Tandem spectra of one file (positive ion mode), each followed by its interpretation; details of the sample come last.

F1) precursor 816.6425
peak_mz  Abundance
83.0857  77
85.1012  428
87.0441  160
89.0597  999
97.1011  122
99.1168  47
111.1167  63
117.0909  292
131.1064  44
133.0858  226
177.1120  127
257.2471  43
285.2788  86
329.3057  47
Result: [M+NH4]+ of C42H86O13; a weak lead is CCCCCCCCCCCCCOCCOCCOCCOCCOCCOCCOCCOCCOCCOCCOCCOCCOCCCCC or something close to it. Class: Organooxygen compounds. Observed at 475 s.
Assigned peaks: 83.0857 C6H11+; 85.1012 C6H13+; 87.0441 C4H7O2+; 89.0597 C4H9O2+; 97.1011 C7H13+; 99.1168 C7H15+; 111.1167 C8H15+; 117.0909 C6H13O2+; 131.1064 C7H15O2+; 133.0858 C6H13O3+; 177.1120 C8H17O4+; 257.2471 C16H33O2+; 285.2788 C18H37O2+; 329.3057 C20H41O3+

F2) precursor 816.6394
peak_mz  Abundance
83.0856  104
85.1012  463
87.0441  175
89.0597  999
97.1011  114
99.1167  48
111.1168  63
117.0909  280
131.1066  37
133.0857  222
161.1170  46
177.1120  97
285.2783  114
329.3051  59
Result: [M+NH4]+ of C42H86O13; a weak lead is CCCCCCCCCCCCCOCCOCCOCCOCCOCCOCCOCCOCCOCCOCCOCCOCCOCCCCC or something close to it. Class: Organooxygen compounds. Observed at 478 s.
Assigned peaks: 83.0856 C6H11+; 85.1012 C6H13+; 87.0441 C4H7O2+; 89.0597 C4H9O2+; 97.1011 C7H13+; 99.1167 C7H15+; 111.1168 C8H15+; 117.0909 C6H13O2+; 133.0857 C6H13O3+; 161.1170 C8H17O3+; 177.1120 C8H17O4+; 285.2783 C18H37O2+; 329.3051 C20H41O3+

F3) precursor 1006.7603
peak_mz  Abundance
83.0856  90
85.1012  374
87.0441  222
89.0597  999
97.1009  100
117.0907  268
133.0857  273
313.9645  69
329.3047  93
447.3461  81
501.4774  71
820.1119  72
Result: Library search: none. No confident formula. Low-mass fragments fit 133.0857 C6H13O3+, 117.0907 C6H13O2+, 97.1009 C7H13+, 89.0597 C4H9O2+, 87.0441 C4H7O2+, 85.1012 C6H13+, 83.0856 C6H11+. Possible markers: 133.0857 (polyethylene glycol unit), 89.0597 (polyethylene glycol unit). Observed at 481 s.

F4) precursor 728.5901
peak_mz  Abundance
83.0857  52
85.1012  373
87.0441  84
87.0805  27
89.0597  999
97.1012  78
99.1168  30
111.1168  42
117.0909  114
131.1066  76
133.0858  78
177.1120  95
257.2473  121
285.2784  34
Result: [M+NH4]+ of C38H78O11; a weak lead is CCCCCCCCCCCCOCC(C)OCC(C)OCC(C)OCC(C)OCC(C)OCC(C)OCCOCCOCCOCCO or something close to it. Class: Organooxygen compounds. Observed at 480 s.
Assigned peaks: 83.0857 C6H11+; 85.1012 C6H13+; 87.0441 C4H7O2+; 97.1012 C7H13+; 111.1168 C8H15+; 117.0909 C6H13O2+; 131.1066 C7H15O2+; 257.2473 C16H33O2+

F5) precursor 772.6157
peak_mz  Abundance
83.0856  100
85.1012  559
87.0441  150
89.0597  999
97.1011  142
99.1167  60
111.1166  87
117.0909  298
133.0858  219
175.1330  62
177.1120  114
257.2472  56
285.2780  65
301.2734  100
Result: [M+NH4]+ of C40H82O12; a weak lead is CCCCCCCCCCCCCCCCCCOCCOCCOCCOCCOCCOCCOCCOCCOCCOCCOCCO or something close to it. Class: Organooxygen compounds. Observed at 477 s.
Assigned peaks: 83.0856 C6H11+; 85.1012 C6H13+; 87.0441 C4H7O2+; 89.0597 C4H9O2+; 97.1011 C7H13+; 99.1167 C7H15+; 111.1166 C8H15+; 117.0909 C6H13O2+; 133.0858 C6H13O3+; 175.1330 C9H19O3+; 177.1120 C8H17O4+; 257.2472 C16H33O2+; 285.2780 C18H37O2+; 301.2734 C18H37O3+

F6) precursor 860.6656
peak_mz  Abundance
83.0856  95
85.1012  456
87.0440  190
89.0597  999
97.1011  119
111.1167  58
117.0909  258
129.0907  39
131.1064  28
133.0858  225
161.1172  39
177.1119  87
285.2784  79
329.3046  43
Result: [M+NH4]+ of C44H90O14; a weak lead is CCCCCCCCCCCCCCCCCCOCCOCCOCCOCCOCCOCCOCCOCCOCCOCCOCCOCCOCCO or something close to it. Class: Organooxygen compounds. Observed at 474 s.
Assigned peaks: 83.0856 C6H11+; 85.1012 C6H13+; 87.0440 C4H7O2+; 89.0597 C4H9O2+; 97.1011 C7H13+; 111.1167 C8H15+; 117.0909 C6H13O2+; 133.0858 C6H13O3+; 177.1119 C8H17O4+; 285.2784 C18H37O2+; 329.3046 C20H41O3+

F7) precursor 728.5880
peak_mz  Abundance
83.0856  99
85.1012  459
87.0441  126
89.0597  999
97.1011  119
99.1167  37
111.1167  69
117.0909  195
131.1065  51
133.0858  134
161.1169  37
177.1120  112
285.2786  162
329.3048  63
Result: [M+NH4]+ of C38H78O11; a weak lead is CCCCCCCCCCCCCCCCCCOCCOCCOCCOCCOCCOCCOCCOCCOCCOCCO or something close to it. Class: Organooxygen compounds. Observed at 482 s.
Assigned peaks: 83.0856 C6H11+; 85.1012 C6H13+; 87.0441 C4H7O2+; 97.1011 C7H13+; 111.1167 C8H15+; 117.0909 C6H13O2+; 131.1065 C7H15O2+; 285.2786 C18H37O2+; 329.3048 C20H41O3+
Possible structures for C38H78O11 [M+NH4]+ (probability): CCCCCCCCCCCCCCCCCCOCCOCCOCCOCCOCCOCCOCCOCCOCCOCCO (0.50); none of these (0.50)

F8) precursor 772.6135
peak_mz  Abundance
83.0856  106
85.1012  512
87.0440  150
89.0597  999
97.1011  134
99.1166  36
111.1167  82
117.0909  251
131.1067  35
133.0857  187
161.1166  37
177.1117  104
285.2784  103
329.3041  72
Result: [M+NH4]+ of C40H82O12; a weak lead is CCCCCCCCCCCCCCCCCCOCCOCCOCCOCCOCCOCCOCCOCCOCCOCCOCCO or something close to it. Class: Organooxygen compounds. Observed at 481 s.
Assigned peaks: 83.0856 C6H11+; 85.1012 C6H13+; 87.0440 C4H7O2+; 89.0597 C4H9O2+; 97.1011 C7H13+; 111.1167 C8H15+; 117.0909 C6H13O2+; 133.0857 C6H13O3+; 177.1117 C8H17O4+; 285.2784 C18H37O2+; 329.3041 C20H41O3+

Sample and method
Organism listed for the study: Homo sapiens
Acquired on: Q Exactive
Preparation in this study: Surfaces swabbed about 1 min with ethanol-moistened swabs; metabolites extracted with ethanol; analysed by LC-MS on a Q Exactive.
Material: surface swab
Extract: ethanol
Setting: house
Data set: Homechem LCMS data
Repository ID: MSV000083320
